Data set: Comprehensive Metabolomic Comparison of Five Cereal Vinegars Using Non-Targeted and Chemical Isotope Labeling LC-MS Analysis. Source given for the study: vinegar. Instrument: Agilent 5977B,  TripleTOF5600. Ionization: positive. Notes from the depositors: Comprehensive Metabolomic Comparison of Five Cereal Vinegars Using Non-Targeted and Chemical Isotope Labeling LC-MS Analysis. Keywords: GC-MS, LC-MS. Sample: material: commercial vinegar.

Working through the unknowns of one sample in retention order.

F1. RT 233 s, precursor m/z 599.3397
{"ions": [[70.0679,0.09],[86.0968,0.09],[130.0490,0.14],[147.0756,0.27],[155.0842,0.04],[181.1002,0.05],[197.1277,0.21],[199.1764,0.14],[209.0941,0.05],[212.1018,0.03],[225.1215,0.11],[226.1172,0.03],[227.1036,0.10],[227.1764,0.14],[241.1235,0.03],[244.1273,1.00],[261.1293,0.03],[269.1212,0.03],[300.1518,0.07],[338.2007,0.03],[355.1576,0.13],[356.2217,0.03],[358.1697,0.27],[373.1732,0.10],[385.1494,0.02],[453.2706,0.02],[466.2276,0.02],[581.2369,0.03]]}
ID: C27H47N6O9+; most likely C27H46N6O9 as [M+H]+. No structure assigned. Likely class: Polypeptides. This scan alone may not settle the call. (p = 0.89).
Peak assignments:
  86.0968 C5H12N+
  209.0941 C10H13N2O3+
  227.1764 C12H23N2O2+
  244.1273 C5H18N5O6+
  355.1576 C10H23N6O8+
  373.1732 C15H25N4O7+

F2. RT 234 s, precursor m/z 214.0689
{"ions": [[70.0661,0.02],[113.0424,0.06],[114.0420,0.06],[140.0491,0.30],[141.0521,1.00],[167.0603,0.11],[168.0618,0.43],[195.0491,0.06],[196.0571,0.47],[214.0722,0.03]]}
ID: Ion formula C12H9N2O2+; adduct and structure open. What was isolated is the M+1 isotope of that ion.

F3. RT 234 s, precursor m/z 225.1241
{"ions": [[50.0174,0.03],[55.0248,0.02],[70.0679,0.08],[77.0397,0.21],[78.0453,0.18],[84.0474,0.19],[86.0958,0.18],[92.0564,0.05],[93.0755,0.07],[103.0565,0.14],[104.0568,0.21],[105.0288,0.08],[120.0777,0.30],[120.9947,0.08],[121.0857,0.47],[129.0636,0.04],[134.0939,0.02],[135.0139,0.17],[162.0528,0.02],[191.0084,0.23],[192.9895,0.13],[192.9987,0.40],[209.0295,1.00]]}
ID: Best ion formula, uncertain: C11H17N2O3+. This scan alone may not settle the call. Some main peaks are unassigned, so the spectrum may be mixed.

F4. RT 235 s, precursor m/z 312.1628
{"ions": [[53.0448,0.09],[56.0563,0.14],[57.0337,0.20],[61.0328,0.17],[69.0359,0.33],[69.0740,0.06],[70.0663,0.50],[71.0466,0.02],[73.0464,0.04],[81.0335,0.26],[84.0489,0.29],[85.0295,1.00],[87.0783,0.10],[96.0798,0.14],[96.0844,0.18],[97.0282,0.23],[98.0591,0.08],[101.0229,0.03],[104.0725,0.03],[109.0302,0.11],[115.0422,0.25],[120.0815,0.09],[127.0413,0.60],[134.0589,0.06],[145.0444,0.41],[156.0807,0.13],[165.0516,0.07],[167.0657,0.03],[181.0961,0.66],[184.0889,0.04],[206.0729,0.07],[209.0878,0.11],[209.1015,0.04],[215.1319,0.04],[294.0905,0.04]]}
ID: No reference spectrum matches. No formula scored well. By mass alone: 120.0815 C8H10N+, 85.0295 C4H5O2+, 70.0663 C4H8N+, 57.0337 C3H5O+. Commonly read as 70.0663 (proline immonium), though other structures fit.

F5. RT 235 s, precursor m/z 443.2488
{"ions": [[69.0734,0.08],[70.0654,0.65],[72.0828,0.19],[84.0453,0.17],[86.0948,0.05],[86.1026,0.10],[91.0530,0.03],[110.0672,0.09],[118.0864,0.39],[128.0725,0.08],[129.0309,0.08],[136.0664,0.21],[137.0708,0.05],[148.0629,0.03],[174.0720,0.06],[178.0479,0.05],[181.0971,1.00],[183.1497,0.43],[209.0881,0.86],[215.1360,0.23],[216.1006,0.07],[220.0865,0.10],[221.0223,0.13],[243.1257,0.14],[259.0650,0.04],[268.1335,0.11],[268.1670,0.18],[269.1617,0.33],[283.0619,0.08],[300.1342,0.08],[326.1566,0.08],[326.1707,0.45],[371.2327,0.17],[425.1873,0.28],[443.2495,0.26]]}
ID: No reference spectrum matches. No formula scored well. By mass alone: 118.0864 C5H12NO2+, 84.0453 C4H6NO+, 70.0654 C4H8N+. Commonly read as 84.0453 (glutamate or glutamine fragment), 70.0654 (proline immonium), though other structures fit.

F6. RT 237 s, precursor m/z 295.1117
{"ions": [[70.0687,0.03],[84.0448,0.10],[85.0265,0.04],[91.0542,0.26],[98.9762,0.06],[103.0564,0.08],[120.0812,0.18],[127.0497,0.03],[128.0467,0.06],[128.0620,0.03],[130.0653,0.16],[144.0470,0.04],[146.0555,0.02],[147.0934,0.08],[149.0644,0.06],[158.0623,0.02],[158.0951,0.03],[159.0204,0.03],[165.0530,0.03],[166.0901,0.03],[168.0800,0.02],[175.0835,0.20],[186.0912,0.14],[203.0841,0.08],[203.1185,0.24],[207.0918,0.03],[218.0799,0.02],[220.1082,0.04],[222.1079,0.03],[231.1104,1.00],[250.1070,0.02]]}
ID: C14H19N2O3S+; most likely C14H18N2O3S as [M+H]+. No structure assigned. Some main peaks are unassigned, so the spectrum may be mixed.

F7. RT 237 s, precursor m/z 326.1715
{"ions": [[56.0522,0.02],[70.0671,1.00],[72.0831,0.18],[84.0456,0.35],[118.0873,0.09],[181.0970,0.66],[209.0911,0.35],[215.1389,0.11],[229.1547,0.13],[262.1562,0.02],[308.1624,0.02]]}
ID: Ion formula C15H24N3O5+; adduct and structure open.

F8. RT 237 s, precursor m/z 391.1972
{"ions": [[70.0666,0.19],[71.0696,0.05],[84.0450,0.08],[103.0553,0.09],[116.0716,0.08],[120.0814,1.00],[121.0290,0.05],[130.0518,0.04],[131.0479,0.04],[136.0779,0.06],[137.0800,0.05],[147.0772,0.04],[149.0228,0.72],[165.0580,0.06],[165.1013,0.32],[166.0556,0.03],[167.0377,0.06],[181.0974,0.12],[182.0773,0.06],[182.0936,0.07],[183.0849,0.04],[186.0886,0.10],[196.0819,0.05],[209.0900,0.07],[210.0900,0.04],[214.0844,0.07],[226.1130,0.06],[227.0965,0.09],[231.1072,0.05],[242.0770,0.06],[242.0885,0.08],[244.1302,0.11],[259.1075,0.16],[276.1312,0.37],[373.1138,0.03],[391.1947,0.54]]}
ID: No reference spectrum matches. No formula scored well. By mass alone: 120.0814 C8H10N+, 116.0716 C5H10NO2+, 103.0553 C8H7+, 84.0450 C4H6NO+. Commonly read as 120.0814 (phenylalanine immonium), though other structures fit.

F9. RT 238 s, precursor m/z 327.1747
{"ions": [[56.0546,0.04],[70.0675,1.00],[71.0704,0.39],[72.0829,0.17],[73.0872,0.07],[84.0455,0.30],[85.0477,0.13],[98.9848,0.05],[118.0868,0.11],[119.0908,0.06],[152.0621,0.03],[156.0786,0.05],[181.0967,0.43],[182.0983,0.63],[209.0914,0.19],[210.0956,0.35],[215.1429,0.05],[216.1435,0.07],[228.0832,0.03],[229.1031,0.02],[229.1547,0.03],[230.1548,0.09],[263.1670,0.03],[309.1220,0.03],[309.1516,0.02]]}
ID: Ion formula C15H24N3O5+; adduct and structure open. What was isolated is the M+1 isotope of that ion.

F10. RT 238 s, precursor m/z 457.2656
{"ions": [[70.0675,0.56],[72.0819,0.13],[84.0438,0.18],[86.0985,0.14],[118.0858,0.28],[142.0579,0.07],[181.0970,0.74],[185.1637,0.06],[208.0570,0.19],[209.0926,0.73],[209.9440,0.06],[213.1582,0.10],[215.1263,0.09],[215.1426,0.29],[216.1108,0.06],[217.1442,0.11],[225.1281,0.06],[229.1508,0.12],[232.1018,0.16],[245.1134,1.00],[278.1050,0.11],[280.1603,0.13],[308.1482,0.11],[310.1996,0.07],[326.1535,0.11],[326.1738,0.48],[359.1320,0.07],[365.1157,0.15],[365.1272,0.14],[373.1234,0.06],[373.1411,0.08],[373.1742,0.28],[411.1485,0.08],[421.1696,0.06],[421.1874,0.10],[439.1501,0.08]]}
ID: Best ion formula, uncertain: C21H37N4O7+. (p = 0.79).
Peak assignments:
  72.0819 C4H10N+
  84.0438 C4H6NO+
  118.0858 C5H12NO2+
  181.0970 C9H13N2O2+
  208.0570 C5H10N3O6+
  209.0926 C10H13N2O3+
  215.1426 C15H19O+
  225.1281 C16H17O+
  232.1018 C16H12N2+•
  245.1134 C10H17N2O5+
  373.1742 C15H25N4O7+ (loss of C6H12)

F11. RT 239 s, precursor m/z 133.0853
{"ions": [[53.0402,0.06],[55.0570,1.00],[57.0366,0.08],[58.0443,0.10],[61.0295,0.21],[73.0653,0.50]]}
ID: C6H13O3+; most likely C6H12O3 as [M+H]+. No structure assigned. Some main peaks are unassigned, so the spectrum may be mixed.

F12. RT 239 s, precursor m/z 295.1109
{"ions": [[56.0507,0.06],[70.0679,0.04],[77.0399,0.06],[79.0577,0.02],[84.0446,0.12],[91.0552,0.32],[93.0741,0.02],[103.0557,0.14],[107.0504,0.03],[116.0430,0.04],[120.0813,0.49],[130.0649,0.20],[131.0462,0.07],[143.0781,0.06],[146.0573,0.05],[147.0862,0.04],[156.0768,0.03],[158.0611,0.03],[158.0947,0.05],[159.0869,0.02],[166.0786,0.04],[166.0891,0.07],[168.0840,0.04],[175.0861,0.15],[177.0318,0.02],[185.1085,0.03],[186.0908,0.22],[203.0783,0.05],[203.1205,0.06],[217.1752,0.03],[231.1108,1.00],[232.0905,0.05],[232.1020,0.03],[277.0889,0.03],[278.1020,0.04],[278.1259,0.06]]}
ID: C14H19N2O3S+; most likely C14H18N2O3S as [M+H]+. No structure assigned. Likely class: Carboxylic acids and derivatives. (p = 0.96).
Peak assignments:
  56.0507 C3H6N+
  77.0399 C6H5+
  84.0446 C4H6NO+
  91.0552 C7H7+
  120.0813 C8H10N+ (loss of C6H9NO3S)
  130.0649 C9H8N+ (loss of C5H11NO3S)
  131.0462 C4H7N2O3+ (loss of C10H12S)
  175.0861 C10H11N2O+ (loss of C4H8O2S)
  186.0908 C12H12NO+ (loss of C2H7NO2S)

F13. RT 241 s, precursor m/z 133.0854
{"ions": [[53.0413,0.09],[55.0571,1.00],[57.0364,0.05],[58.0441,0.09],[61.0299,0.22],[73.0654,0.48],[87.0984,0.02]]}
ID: C6H13O3+; most likely C6H12O3 as [M+H]+. No structure assigned. Some main peaks are unassigned, so the spectrum may be mixed.

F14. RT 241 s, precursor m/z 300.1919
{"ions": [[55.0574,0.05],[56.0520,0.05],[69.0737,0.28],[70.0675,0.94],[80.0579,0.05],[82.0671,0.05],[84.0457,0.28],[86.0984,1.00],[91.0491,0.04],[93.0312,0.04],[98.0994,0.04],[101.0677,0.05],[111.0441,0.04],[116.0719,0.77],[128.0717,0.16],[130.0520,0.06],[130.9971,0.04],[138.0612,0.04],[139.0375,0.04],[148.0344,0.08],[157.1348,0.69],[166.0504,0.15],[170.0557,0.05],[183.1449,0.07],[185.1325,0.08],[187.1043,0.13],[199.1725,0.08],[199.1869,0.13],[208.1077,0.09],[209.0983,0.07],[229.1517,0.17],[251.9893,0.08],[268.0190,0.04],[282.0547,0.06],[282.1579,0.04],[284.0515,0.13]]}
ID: C14H26N3O4+; most likely C14H25N3O4 as [M+H]+. No structure assigned. Some main peaks are unassigned, so the spectrum may be mixed.

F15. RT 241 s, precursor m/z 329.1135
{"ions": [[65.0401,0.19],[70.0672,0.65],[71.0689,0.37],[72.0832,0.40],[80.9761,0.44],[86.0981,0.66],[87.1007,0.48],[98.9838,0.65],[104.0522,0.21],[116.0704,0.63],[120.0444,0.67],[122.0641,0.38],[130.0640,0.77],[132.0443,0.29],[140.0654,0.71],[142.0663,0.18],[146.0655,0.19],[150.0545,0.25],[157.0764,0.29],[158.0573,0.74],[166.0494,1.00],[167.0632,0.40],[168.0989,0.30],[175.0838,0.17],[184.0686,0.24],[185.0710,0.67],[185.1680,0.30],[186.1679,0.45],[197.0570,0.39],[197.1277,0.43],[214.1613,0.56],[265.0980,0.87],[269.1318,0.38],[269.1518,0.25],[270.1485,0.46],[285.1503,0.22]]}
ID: Best ion formula, uncertain: C17H17N2O5+. This scan alone may not settle the call.

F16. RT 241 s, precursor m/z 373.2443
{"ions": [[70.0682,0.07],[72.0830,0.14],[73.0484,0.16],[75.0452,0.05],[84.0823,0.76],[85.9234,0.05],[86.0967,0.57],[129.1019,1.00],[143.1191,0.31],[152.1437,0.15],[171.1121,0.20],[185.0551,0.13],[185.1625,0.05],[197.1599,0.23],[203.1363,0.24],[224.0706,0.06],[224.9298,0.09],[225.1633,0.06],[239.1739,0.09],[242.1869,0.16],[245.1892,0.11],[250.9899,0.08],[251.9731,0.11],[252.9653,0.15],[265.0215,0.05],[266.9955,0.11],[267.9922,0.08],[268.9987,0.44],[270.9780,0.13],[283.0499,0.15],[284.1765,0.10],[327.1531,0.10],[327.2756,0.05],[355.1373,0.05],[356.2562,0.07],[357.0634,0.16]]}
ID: Best ion formula, uncertain: C17H33N4O5+.
